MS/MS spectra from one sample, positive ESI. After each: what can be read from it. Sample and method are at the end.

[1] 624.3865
(55.018, 42) C3H3O+
(152.995, 107) C3H6O5P+
(162.979, 124) C4H4O5P+
(180.990, 864) C4H6O6P+
(191.010, 43) C6H8O5P+
(216.990, 78) C7H6O6P+
(219.005, 132) C7H8O6P+
(235.000, 401) C7H8O7P+
(237.052, 156) C8H14O6P+
(244.984, 158) C8H6O7P+
(262.995, 999) C8H8O8P+
(263.998, 71)
(293.114, 79) C12H22O6P+
(319.057, 178) C12H16O8P+
(375.120, 103)
(393.131, 68)
(449.194, 199)
(450.197, 47)
(505.256, 51)
Result: Ion formula probably C30H59NO10P+. Estimated probability 0.67. Retention 307 s.

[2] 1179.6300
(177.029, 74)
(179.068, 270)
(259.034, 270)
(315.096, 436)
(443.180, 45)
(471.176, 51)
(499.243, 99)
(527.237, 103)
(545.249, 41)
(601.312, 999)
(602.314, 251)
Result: Ion formula probably C56H102NaO20P2+. This ion alone may not settle the call. Some main peaks are unassigned, so the spectrum may be mixed. Retention 308 s.

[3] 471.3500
(67.055, 178) C5H7+
(69.070, 373) C5H9+
(81.070, 464) C6H9+
(83.086, 303) C6H11+
(93.070, 266) C7H9+
(95.086, 729) C7H11+
(97.065, 423) C6H9O+
(97.101, 293) C7H13+
(107.085, 310) C8H11+
(109.101, 390) C8H13+
(119.086, 191) C9H11+
(121.101, 349)
(123.117, 187) C9H15+
(125.060, 329) C7H9O2+
(125.096, 285)
(133.101, 219) C10H13+
(135.116, 271) C10H15+
(137.133, 171) C10H17+
(143.070, 219) C7H11O3+
(147.117, 331) C11H15+
(161.133, 624) C12H17+
(189.113, 318) C9H17O4+
(189.164, 184) C14H21+
(191.179, 454) C14H23+
(411.326, 429) C28H43O2+ loss of C2H4O2
(427.321, 359) C28H43O3+ loss of C2H4O
(453.337, 219) C30H45O3+ loss of H2O
(471.347, 999) precursor
Result: Ion formula probably C30H47O4+. This scan alone may not settle the call. Estimated probability 0.86. Retention 306 s.

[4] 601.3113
(177.029, 100) C4H11NaO4P+
(179.068, 403) C8H12NaO3+
(180.071, 30)
(213.029, 109) C7H11NaO4P+
(215.044, 45) C7H13NaO4P+
(241.024, 32) C8H11NaO5P+
(259.034, 497) C8H13NaO6P+
(260.037, 49)
(287.101, 36) C11H21NaO5P+
(315.096, 698) C12H21NaO6P+
(316.100, 74)
(369.108, 35) C15H23NaO7P+
(443.181, 69) C19H33NaO8P+
(471.175, 63) C20H33NaO9P+
(499.243, 196)
(500.248, 41)
(527.237, 161) C24H41NaO9P+ loss of C4H10O
(528.240, 40)
(545.248, 82) C24H43NaO10P+ loss of C4H8
(546.250, 29)
(601.311, 999) precursor
Result: Ion C28H51NaO10P+, likely [M+Na]+ of C28H51O10P; structure open. Estimated probability 0.84. Retention 307 s.

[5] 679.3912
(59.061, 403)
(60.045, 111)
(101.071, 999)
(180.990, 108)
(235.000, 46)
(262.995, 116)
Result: Small ions: 101.071 C4H9N2O+, 60.045 C2H6NO+, 59.061 C2H7N2+. No confident formula. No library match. Retention 308 s.

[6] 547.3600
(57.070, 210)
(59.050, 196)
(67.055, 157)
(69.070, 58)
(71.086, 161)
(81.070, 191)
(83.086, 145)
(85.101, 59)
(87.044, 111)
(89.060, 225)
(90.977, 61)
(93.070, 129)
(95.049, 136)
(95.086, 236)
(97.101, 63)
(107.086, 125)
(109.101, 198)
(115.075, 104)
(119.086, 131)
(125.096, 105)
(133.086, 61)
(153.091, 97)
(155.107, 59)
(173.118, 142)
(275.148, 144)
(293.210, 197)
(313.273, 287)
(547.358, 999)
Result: Small ions: 119.086 C9H11+, 109.101 C8H13+, 107.086 C8H11+, 97.101 C7H13+, 95.086 C7H11+, 93.070 C7H9+, 89.060 C4H9O2+, 87.044 C4H7O2+, 85.101 C6H13+, 83.086 C6H11+, 81.070 C6H9+, 71.086 C5H11+, 69.070 C5H9+, 67.055 C5H7+, 59.050 C3H7O+, 57.070 C4H9+. Ranked ion formulas (unconfirmed): C32H51O7+ (100% of fragment height). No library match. Retention 310 s.

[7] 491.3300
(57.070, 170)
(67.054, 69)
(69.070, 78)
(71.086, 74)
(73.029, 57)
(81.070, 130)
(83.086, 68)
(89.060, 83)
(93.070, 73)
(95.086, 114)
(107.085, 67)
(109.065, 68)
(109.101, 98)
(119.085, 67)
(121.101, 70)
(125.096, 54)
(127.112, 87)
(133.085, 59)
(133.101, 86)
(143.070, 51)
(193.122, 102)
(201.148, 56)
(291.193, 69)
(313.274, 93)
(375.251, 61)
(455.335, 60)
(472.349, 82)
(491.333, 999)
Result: Small ions: 133.101 C10H13+, 119.085 C9H11+, 109.101 C8H13+, 107.085 C8H11+, 95.086 C7H11+, 93.070 C7H9+, 89.060 C4H9O2+, 83.086 C6H11+, 81.070 C6H9+, 73.029 C3H5O2+, 71.086 C5H11+, 69.070 C5H9+, 67.054 C5H7+, 57.070 C4H9+. No confident formula. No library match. Retention 309 s.

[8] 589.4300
(55.055, 54) C4H7+
(57.070, 292) C4H9+
(59.050, 100) C3H7O+
(69.070, 117) C5H9+
(71.086, 229) C5H11+
(81.070, 151) C6H9+
(83.050, 53) C5H7O+
(85.101, 174) C6H13+
(87.044, 107) C4H7O2+
(89.060, 623) C4H9O2+
(93.070, 106) C7H9+
(95.049, 54) C6H7O+
(95.086, 195) C7H11+
(97.101, 59) C7H13+
(99.044, 115) C5H7O2+
(109.101, 114) C8H13+
(121.065, 204) C8H9O+
(121.102, 126)
(125.096, 59)
(133.086, 332) C6H13O3+
(135.117, 102) C10H15+
(147.080, 91) C10H11O+
(163.112, 56) C11H15O+
(165.091, 160) C10H13O2+
(177.112, 58) C8H17O4+
(317.172, 408)
(318.176, 123)
(589.430, 999) precursor
Result: Ion formula probably C30H62NaO9+. This ion alone may not settle the call. Estimated probability 0.60. Retention 305 s.

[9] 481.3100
(55.055, 188) C4H7+
(57.070, 573) C4H9+
(67.055, 201) C5H7+
(69.070, 294) C5H9+
(71.086, 627) C5H11+
(81.070, 443) C6H9+
(83.086, 394) C6H11+
(85.101, 280) C6H13+
(87.044, 992) C4H7O2+
(89.060, 999)
(93.070, 298) C7H9+
(95.049, 223) C6H7O+
(95.086, 447) C7H11+
(97.101, 461) C7H13+
(99.044, 191) C5H7O2+
(107.085, 358) C8H11+
(109.101, 298) C8H13+
(111.080, 200) C7H11O+
(121.101, 306)
(125.096, 350)
(133.086, 531)
(135.117, 210) C10H15+
(153.091, 217) C9H13O2+
(193.122, 219) C12H17O2+
(281.172, 182) C14H26NaO4+
(283.175, 162) C12H27O7+
(345.239, 160) C20H34NaO3+
(447.344, 172)
Result: Ion C25H46NaO7+, likely [M+Na]+ of C25H46O7; structure open. This scan alone may not settle the call. Estimated probability 0.75. Retention 306 s.

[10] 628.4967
(57.070, 531) C4H9+
(59.050, 467) C3H7O+
(67.055, 337) C5H7+
(69.070, 318) C5H9+
(71.086, 519) C5H11+
(81.070, 742) C6H9+
(83.086, 315) C6H11+
(85.101, 349) C6H13+
(89.060, 845) C4H9O2+
(95.086, 681) C7H11+
(99.044, 317) C5H7O2+
(107.086, 421) C8H11+
(109.065, 317) C7H9O+
(109.101, 518) C8H13+
(111.080, 357) C7H11O+
(121.101, 393)
(125.096, 377)
(133.101, 297) C10H13+
(135.117, 381) C10H15+
(147.117, 303) C11H15+
(149.096, 688) C10H13O+
(151.112, 317) C10H15O+
(165.091, 417) C10H13O2+
(167.107, 573) C10H15O2+
(183.102, 470) C10H15O3+
(195.102, 436) C11H15O3+
(275.164, 326) C17H23O3+
(293.175, 999) C17H25O4+
Result: Ion C32H70NO10+, likely [M+NH4]+ of C32H66O10; structure open. This scan alone may not settle the call. Estimated probability 0.80. Retention 307 s.
Structure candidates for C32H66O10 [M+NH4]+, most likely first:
CCCCCCCCCCCCCCOCCOCCOCCOCCOCCOCCOCCOCCOCCO 0.30
CCCCCCCCCCCCOCC(CC)OCCOCCOCCOCCOCCOCCOCCOCCO 0.08
CCCCCCCCCCCCOCCCCOCCOCCOCCOCCOCCOCCOCCOCCO 0.04
none of these 0.58

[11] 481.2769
(57.034, 164) C3H5O+
(57.070, 226) C4H9+
(59.050, 180) C3H7O+
(67.055, 58) C5H7+
(69.070, 117) C5H9+
(71.086, 182) C5H11+
(81.070, 179) C6H9+
(83.086, 78) C6H11+
(85.101, 112) C6H13+
(87.044, 459) C4H7O2+
(89.060, 389) C4H9O2+
(93.070, 81) C7H9+
(95.049, 76) C6H7O+
(95.086, 132) C7H11+
(97.065, 57) C6H9O+
(97.101, 104) C7H13+
(99.044, 70) C5H7O2+
(107.085, 64) C8H11+
(109.065, 60) C7H9O+
(109.101, 78) C8H13+
(119.085, 74) C9H11+
(125.096, 78)
(133.086, 211) C6H13O3+
(135.080, 75) C9H11O+
(135.117, 88) C10H15+
(157.122, 88) C9H17O2+
(447.348, 80)
(481.276, 999) precursor
Result: Ion C24H42NaO8+, likely [M+Na]+ of C24H42O8; structure open. This ion alone may not settle the call. Estimated probability 0.85. Retention 308 s.

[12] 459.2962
(57.070, 63) C4H9+
(81.034, 47) C5H5O+
(95.086, 41) C7H11+
(127.039, 386) C6H7O3+
(153.018, 113) C7H5O4+
(171.029, 92) C7H7O5+
(199.024, 999) C8H7O6+
(200.027, 71)
(217.034, 275) C8H9O7+
(273.096, 80) C12H17O7+
(422.350, 56)
Result: Ion C24H43O8+, likely [M+H]+ of C24H42O8; structure open. This scan alone may not settle the call. Estimated probability 0.85. Retention 308 s.
Structure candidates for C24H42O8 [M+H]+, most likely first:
tetrabutyl butane-1,2,3,4-tetracarboxylate, CCCCOC(=O)CC(C(=O)OCCCC)C(CC(=O)OCCCC)C(=O)OCCCC 0.30
tetrakis(2-methylpropyl) butane-1,2,3,4-tetracarboxylate, CC(C)COC(=O)CC(C(=O)OCC(C)C)C(CC(=O)OCC(C)C)C(=O)OCC(C)C 0.10
tetrabutan-2-yl butane-1,2,3,4-tetracarboxylate, CCC(C)OC(=O)CC(C(=O)OC(C)CC)C(CC(=O)OC(C)CC)C(=O)OC(C)CC 0.04
tetratert-butyl butane-1,2,3,4-tetracarboxylate, CC(C)(C)OC(=O)CC(C(=O)OC(C)(C)C)C(CC(=O)OC(C)(C)C)C(=O)OC(C)(C)C 0.03
none of these 0.53

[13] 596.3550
(57.070, 50) C4H9+
(152.995, 136) C3H6O5P+
(162.979, 155) C4H4O5P+
(180.990, 999) C4H6O6P+
(181.993, 44)
(191.010, 41) C6H8O5P+
(216.990, 68) C7H6O6P+
(219.005, 128) C7H8O6P+
(235.000, 374) C7H8O7P+
(237.052, 174) C8H14O6P+
(244.984, 161) C8H6O7P+
(262.995, 914) C8H8O8P+
(263.998, 84)
(293.114, 96) C12H22O6P+
(319.057, 194) C12H16O8P+
(375.120, 122)
(393.131, 77)
(449.194, 222)
(450.197, 52)
(505.256, 46)
Result: Ion C28H55NO10P+, likely [M+NH4]+ of C28H51O10P; structure open. Estimated probability 0.79. Retention 308 s.
Structure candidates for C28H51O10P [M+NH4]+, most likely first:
CCCCOC(=O)CC(C(=O)OCCCC)P(=O)(OCCCC)C(CC(=O)OCCCC)C(=O)OCCCC (in silico) 0.16
none of these 0.84

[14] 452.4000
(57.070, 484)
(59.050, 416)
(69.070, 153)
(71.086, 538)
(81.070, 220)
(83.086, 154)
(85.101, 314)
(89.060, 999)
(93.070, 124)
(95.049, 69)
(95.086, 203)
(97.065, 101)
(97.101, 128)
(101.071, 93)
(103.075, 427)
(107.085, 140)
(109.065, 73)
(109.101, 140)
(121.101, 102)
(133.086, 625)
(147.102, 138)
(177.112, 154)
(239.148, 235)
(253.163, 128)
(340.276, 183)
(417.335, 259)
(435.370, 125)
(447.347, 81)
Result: Small ions: 109.101 C8H13+, 107.085 C8H11+, 101.071 C4H9N2O+, 97.101 C7H13+, 95.086 C7H11+, 93.070 C7H9+, 89.060 C4H9O2+, 85.101 C6H13+, 83.086 C6H11+, 81.070 C6H9+, 71.086 C5H11+, 69.070 C5H9+, 59.050 C3H7O+, 57.070 C4H9+. No confident formula. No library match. Retention 310 s.

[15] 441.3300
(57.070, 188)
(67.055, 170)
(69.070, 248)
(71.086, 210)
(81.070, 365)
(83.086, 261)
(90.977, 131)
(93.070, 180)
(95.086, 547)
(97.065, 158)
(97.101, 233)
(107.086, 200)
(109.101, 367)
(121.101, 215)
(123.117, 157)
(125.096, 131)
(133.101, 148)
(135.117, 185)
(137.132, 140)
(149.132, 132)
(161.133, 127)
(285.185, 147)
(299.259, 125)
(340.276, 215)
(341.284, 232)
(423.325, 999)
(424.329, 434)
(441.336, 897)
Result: Small ions: 161.133 C12H17+, 149.132 C11H17+, 137.132 C10H17+, 135.117 C10H15+, 133.101 C10H13+, 123.117 C9H15+, 109.101 C8H13+, 107.086 C8H11+, 97.101 C7H13+, 95.086 C7H11+, 93.070 C7H9+, 83.086 C6H11+, 81.070 C6H9+, 71.086 C5H11+, 69.070 C5H9+, 67.055 C5H7+, 57.070 C4H9+. No confident formula. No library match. Retention 310 s.

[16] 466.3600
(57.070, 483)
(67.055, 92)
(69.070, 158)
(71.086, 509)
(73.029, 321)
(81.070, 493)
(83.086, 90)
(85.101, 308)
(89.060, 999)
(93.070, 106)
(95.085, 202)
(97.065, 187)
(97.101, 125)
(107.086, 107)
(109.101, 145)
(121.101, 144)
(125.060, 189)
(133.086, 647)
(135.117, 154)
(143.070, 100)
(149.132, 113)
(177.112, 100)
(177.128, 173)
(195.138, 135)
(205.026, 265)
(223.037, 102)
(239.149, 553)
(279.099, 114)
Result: Small ions: 149.132 C11H17+, 135.117 C10H15+, 109.101 C8H13+, 107.086 C8H11+, 97.101 C7H13+, 95.085 C7H11+, 93.070 C7H9+, 89.060 C4H9O2+, 85.101 C6H13+, 83.086 C6H11+, 81.070 C6H9+, 73.029 C3H5O2+, 71.086 C5H11+, 69.070 C5H9+, 67.055 C5H7+, 57.070 C4H9+. No confident formula. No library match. Retention 306 s.

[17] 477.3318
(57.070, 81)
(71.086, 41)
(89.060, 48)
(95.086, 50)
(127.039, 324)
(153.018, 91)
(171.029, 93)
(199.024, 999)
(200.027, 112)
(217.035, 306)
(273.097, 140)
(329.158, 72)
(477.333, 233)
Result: Small ions: 95.086 C7H11+, 57.070 C4H9+. No confident formula. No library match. Retention 308 s.

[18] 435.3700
(57.070, 356) C4H9+
(69.070, 86) C5H9+
(71.086, 458) C5H11+
(81.070, 126) C6H9+
(83.086, 94) C6H11+
(85.101, 303) C6H13+
(87.044, 820) C4H7O2+
(89.060, 999)
(90.977, 46)
(93.070, 89) C7H9+
(95.086, 169) C7H11+
(97.065, 54) C6H9O+
(97.101, 132) C7H13+
(109.101, 188) C8H13+
(121.101, 53)
(133.086, 398)
(135.117, 49) C10H15+
(142.939, 290)
(151.097, 410) C6H15O4+
(177.112, 48)
(195.122, 126) C8H19O5+
(235.130, 46)
(333.299, 56) C19H41O4+
(367.189, 689)
(368.191, 168)
(391.342, 97) C22H47O5+ loss of C2H4O
(399.324, 49)
(417.337, 128)
Result: Ion formula probably C24H51O6+. Estimated probability 0.55. Retention 309 s.
Structure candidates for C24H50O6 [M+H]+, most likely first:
CCCCCCCCCCCCCCOCCOCCOCCOCCOCCO 0.43
none of these 0.57

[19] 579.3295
(55.018, 49) C3H3O+
(57.070, 41) C4H9+
(145.005, 58) C5H6O3P+
(152.995, 159) C3H6O5P+
(162.979, 170) C4H4O5P+
(180.990, 947) C4H6O6P+
(188.994, 41) C6H6O5P+
(191.010, 55) C6H8O5P+
(216.990, 89) C7H6O6P+
(219.005, 156) C7H8O6P+
(235.000, 484) C7H8O7P+
(237.052, 153) C8H14O6P+
(244.984, 196) C8H6O7P+
(262.995, 999) C8H8O8P+
(263.998, 80)
(293.114, 68) C12H22O6P+
(319.057, 189)
(375.120, 91)
(393.131, 64) C16H26O9P+
(449.194, 93) C20H34O9P+
Result: Ion formula probably C28H52O10P+. Estimated probability 0.67. Retention 307 s.

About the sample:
Sample origin: Homo sapiens
Acquired on: Q Exactive
Material: arm skin swab
Method: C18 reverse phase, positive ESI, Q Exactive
Extract: ethanol-water (9:1)
Time: day 1
Repository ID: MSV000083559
